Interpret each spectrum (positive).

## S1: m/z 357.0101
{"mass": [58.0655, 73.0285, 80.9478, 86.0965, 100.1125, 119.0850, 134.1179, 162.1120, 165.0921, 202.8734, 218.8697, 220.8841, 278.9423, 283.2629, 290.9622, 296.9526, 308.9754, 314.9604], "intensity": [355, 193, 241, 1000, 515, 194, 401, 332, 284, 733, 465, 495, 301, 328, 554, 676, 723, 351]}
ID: Likely inorganic or metal-containing ion. (p = 0.80). Observed at 17.4 min. Energy setting: 32.

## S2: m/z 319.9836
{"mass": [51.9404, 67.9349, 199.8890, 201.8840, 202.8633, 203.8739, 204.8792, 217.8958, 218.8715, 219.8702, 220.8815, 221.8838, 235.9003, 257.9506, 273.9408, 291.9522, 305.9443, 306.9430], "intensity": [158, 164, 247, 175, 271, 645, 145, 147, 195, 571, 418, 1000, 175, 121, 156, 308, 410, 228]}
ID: Likely inorganic or metal-containing ion. (p = 0.80). Observed at 17.4 min. Energy setting: 32.

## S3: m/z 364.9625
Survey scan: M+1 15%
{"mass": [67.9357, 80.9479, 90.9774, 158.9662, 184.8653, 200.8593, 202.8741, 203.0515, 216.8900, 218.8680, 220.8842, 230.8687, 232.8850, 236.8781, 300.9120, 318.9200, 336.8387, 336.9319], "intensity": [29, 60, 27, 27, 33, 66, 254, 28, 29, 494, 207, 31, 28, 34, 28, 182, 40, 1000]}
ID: Likely inorganic or metal-containing ion. (p = 0.80). Observed at 17.4 min. Energy setting: 32.

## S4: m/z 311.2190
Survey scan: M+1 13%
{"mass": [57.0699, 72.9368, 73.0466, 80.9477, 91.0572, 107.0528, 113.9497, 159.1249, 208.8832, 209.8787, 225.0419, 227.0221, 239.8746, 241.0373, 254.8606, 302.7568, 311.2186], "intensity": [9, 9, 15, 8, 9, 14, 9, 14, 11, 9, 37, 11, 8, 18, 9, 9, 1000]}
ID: Likely magnesium adduct ion: MgC18H32ONa+. (p = 0.97). Observed at 17.4 min. Energy setting: 32.

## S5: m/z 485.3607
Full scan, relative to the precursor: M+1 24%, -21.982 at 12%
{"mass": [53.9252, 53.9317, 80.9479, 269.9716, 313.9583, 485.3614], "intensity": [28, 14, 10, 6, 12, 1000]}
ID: Ion formula probably C29H50NaO4+. Another ion of the same compound would help confirm this. Observed at 17.4 min. Energy setting: 32.

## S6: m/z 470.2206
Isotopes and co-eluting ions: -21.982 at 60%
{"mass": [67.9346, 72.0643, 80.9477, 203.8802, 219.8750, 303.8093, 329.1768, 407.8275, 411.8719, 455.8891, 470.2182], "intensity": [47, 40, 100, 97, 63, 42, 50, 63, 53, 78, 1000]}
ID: Composition C30H29N3NaO+; not identified further. Another ion of the same compound would help confirm this. Observed at 17.4 min. Energy setting: 32.

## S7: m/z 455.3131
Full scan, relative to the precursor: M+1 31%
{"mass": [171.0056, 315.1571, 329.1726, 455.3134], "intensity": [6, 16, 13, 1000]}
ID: Tentatively 1-O-decyl 2-O-(7-methyloctyl) benzene-1,2-dicarboxylate, CCCCCCCCCCOC(=O)c1ccccc1C(=O)OCCCCCCC(C)C or a related isomer (C27H44O4, [M+Na]+). Class: Benzene and substituted derivatives. (p = 0.51). Observed at 17.4 min. Energy setting: 32.
Candidates for C27H44O4 [M+Na]+, with the chance of each: 2-O-decyl 1-O-nonyl benzene-1,2-dicarboxylate, CCCCCCCCCCOC(=O)c1ccccc1C(=O)OCCCCCCCCC, p=0.29; CC(C)CCCCCCCOC(=O)c1ccccc1C(=O)OCCCCCCC(C)C, p=0.09; 2-O-(8-methylnonyl) 1-O-nonyl benzene-1,2-dicarboxylate, CCCCCCCCCOC(=O)c1ccccc1C(=O)OCCCCCCCC(C)C, p=0.08; 1-O-decyl 2-O-(7-methyloctyl) benzene-1,2-dicarboxylate, CCCCCCCCCCOC(=O)c1ccccc1C(=O)OCCCCCCC(C)C, p=0.05; none of these, p=0.49
Annotated peaks: m/z 315.1571 C17H24NaO4+; m/z 329.1726 C18H26NaO4+; m/z 455.3134 precursor

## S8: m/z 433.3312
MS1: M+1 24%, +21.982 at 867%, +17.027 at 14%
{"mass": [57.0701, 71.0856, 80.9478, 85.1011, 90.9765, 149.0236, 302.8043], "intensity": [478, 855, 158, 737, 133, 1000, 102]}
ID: Likely formula C27H44O4 ([M+H]+, ion C27H45O4+). Class: Benzene and substituted derivatives. (p = 0.91). Observed at 17.4 min. Energy setting: 32.
Candidates for C27H44O4 [M+H]+, with the chance of each: CC(C)CCCCCCCOC(=O)c1ccccc1C(=O)OCCCCCCC(C)C, p=0.14; 2-O-decyl 1-O-nonyl benzene-1,2-dicarboxylate, CCCCCCCCCCOC(=O)c1ccccc1C(=O)OCCCCCCCCC, p=0.09; none of these, p=0.77
Annotated peaks: m/z 57.0701 C4H9+; m/z 71.0856 C5H11+; m/z 85.1011 C6H13+; m/z 149.0236 C8H5O3+

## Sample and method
Acquired on: Thermo Q Exactive HF-X Orbitrap
Run type: pooled QC
Sample: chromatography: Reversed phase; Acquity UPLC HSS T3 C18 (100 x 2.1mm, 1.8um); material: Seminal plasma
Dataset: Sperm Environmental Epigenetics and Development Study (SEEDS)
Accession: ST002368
